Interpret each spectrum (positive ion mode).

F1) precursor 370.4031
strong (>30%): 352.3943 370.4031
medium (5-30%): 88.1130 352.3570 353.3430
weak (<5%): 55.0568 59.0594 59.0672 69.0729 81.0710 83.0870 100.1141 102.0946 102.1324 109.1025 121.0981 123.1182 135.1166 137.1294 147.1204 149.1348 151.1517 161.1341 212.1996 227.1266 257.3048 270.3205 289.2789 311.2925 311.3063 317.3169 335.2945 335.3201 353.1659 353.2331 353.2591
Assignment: Likely formula C24H51NO ([M+H]+, ion C24H52NO+). Retention time: 3.0 min.

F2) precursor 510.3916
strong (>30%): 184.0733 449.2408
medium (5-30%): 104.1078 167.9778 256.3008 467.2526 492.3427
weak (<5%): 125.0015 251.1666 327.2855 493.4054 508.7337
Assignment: Composition C26H57NO6P+; not identified further. Retention time: 2.9 min.

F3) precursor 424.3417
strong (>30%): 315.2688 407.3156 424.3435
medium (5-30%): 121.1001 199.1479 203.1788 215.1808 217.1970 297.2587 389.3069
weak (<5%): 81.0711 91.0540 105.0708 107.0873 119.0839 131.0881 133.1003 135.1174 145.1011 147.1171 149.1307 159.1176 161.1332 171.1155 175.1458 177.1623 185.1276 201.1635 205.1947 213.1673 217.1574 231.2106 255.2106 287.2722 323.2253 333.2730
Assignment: Likely formula C25H42O4 ([M+NH4]+, ion C25H46NO4+). Confidence 0.97. Retention time: 2.8 min.
Annotated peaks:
  424.3435 C25H46NO4+ (precursor)
  407.3156 C25H43O4+
  389.3069 C25H41O3+
  315.2688 C22H35O+
  297.2587 C22H33+
  203.1788 C15H23+
  199.1479 C15H19+
  147.1171 C11H15+
  121.1001 C9H13+

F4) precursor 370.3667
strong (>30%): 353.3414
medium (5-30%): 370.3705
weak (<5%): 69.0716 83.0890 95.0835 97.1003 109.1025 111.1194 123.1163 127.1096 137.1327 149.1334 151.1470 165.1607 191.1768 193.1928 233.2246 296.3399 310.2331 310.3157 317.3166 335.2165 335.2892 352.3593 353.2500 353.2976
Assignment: Losses from the precursor: NH3 to 353.3414. Tentative formulas, best first: C23H48NO2+ (score 0.94, explains 46%). Top candidate: [M+H]+ of C23H47NO2. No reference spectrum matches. Retention time: 2.7 min.

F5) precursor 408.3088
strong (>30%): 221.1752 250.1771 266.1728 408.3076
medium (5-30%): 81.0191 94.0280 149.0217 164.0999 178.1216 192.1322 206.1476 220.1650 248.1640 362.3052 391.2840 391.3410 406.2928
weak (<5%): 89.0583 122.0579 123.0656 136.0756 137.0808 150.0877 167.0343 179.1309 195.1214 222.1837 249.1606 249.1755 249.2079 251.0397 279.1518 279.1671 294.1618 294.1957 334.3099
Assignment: Composition C24H42NO4+; not identified further. A better scan would help confirm this. Retention time: 3.0 min.

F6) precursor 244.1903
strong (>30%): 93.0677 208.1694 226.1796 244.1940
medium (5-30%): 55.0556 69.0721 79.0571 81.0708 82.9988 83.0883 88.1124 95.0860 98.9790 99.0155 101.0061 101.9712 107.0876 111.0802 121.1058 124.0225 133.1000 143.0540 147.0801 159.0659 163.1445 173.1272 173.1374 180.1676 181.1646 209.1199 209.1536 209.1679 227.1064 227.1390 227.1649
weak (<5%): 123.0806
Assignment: Losses from the precursor: NH3 to 227.1649, H2O to 226.1796, H2O + NH3 to 209.1536, 2 H2O to 208.1694. Fragments with one fitting formula: 95.0860 C7H11+, 88.1124 C5H14N+, 81.0708 C6H9+. No confident formula. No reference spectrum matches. Retention time: 3.0 min.

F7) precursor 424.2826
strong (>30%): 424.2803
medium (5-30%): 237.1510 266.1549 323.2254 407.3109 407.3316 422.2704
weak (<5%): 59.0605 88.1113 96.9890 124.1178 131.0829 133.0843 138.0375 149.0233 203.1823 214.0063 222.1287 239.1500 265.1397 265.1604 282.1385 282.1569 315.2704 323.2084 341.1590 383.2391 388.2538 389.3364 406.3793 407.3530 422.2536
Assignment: Tentative formulas, best first: C27H38NO3+ (score 0.15, explains 45%). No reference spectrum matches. Retention time: 3.0 min.

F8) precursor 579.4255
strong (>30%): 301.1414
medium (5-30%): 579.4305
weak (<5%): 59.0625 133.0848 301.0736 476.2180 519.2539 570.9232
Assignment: Tentative formulas, best first: C34H59O7+ (score 0.43, explains 62%). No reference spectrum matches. Retention time: 2.8 min.

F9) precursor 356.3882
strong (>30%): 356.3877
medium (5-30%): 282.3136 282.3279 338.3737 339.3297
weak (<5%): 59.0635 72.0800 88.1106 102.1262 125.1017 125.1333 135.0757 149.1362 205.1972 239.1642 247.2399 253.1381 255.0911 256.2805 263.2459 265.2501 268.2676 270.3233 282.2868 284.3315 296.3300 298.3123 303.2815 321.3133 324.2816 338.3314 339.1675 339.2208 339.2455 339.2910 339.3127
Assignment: Ion formula probably C23H50NO+. Retention time: 3.0 min.

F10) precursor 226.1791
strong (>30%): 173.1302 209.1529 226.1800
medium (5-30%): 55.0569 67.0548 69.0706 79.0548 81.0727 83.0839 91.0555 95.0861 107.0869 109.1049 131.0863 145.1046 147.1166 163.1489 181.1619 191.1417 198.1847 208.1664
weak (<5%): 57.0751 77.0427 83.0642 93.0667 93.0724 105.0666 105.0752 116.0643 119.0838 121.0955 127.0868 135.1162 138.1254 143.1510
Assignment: Composition C13H24NO2+; not identified further. Confidence 1.00. Retention time: 3.0 min.
Annotated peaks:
  226.1800 C13H24NO2+ (precursor)
  209.1529 C13H21O2+
  198.1847 C12H24NO+
  191.1417 C13H19O+
  163.1489 C12H19+
  147.1166 C11H15+
  135.1162 C10H15+
  131.0863 C10H11+
  95.0861 C7H11+
  79.0548 C6H7+
  69.0706 C5H9+
  67.0548 C5H7+

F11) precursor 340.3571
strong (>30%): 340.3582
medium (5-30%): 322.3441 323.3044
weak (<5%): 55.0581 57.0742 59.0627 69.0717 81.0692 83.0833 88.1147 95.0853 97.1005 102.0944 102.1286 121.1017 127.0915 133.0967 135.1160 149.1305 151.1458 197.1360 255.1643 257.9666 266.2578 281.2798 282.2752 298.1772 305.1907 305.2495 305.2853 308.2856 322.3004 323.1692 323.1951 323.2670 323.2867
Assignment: Composition C22H46NO+; not identified further. Retention time: 2.9 min.

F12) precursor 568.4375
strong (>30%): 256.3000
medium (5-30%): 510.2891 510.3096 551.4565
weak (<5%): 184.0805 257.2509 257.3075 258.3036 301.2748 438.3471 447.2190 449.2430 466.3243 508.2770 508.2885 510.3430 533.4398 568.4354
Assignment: Tentative formulas, best first: C36H58NO4+ (score 0.09, explains 35%). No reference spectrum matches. Retention time: 2.9 min.

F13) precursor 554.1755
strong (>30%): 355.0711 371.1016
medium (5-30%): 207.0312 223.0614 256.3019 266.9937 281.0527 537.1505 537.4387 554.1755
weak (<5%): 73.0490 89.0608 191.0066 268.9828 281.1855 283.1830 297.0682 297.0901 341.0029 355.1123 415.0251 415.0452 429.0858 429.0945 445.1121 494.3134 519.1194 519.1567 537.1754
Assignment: Losses from the precursor: NH3 to 537.1505. No confident formula. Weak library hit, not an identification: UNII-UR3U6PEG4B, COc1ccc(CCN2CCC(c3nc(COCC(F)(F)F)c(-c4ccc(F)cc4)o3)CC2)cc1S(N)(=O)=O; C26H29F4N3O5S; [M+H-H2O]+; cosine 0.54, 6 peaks. Retention time: 2.9 min.

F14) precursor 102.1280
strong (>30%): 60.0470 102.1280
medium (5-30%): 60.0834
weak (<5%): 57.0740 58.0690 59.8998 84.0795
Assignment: Ion formula probably C6H16N+. Retention time: 2.9 min.

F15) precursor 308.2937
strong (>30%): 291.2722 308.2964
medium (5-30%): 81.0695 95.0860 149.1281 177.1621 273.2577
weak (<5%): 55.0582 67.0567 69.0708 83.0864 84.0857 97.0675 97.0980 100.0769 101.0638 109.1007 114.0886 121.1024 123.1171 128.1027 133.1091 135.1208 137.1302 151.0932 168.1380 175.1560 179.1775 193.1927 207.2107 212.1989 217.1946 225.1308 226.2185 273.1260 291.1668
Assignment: Composition C20H38NO+; not identified further. A better scan would help confirm this. Retention time: 2.9 min.

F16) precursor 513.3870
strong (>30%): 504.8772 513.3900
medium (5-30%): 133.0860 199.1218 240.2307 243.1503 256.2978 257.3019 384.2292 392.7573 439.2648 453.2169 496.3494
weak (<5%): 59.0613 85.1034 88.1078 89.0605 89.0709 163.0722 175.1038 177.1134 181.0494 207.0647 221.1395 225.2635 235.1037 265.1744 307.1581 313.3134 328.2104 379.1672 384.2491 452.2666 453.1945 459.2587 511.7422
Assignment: Fragments with one fitting formula: 89.0709 C3H9N2O+, 89.0605 C4H9O2+, 59.0613 C2H7N2+. No confident formula. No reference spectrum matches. Retention time: 2.9 min.

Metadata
Species: Mus musculus
Study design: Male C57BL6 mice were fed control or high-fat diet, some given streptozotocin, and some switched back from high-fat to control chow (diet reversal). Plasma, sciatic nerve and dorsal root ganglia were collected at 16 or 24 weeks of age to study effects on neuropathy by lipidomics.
This injection: material: sciatic nerve; treatment: high-fat diet, diet reversed to control; strain: C57BL/6; time: 24 weeks of age
Dataset: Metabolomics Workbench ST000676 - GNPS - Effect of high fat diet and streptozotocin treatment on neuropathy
